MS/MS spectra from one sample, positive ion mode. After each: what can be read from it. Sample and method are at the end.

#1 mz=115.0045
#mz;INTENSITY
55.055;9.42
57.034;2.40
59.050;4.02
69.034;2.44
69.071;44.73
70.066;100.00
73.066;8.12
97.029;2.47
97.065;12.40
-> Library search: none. Formula: undetermined. Elutes at 0.2 min.

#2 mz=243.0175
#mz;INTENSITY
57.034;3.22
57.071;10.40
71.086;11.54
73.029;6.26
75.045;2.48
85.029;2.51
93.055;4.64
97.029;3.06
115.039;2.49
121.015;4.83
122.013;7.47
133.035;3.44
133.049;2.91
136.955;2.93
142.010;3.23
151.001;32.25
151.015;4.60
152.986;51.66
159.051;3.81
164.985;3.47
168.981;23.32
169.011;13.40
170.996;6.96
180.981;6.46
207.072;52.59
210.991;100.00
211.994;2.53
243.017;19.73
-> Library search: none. Formula: undetermined. Losses from the precursor: CH4O to 210.991. By mass alone: 73.029 C3H5O2+, 57.071 C4H9+. Elutes at 0.2 min.

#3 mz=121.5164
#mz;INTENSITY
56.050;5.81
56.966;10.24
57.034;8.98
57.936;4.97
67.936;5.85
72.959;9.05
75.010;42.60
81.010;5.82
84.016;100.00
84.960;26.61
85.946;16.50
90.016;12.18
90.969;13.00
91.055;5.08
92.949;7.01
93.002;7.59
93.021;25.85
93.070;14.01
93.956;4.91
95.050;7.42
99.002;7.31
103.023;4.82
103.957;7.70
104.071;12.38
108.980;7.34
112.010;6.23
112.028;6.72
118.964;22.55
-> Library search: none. Formula: undetermined. Elutes at 0.3 min.

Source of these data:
Source: Mus musculus
Acquired on: Q-Exactive
Study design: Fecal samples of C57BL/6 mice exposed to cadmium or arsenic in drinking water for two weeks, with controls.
Method: nanoLC Q-Exactive positive DDA
Time: 2 weeks exposure
Material: feces
Medium: drinking water
Strain: C57BL/6
Study: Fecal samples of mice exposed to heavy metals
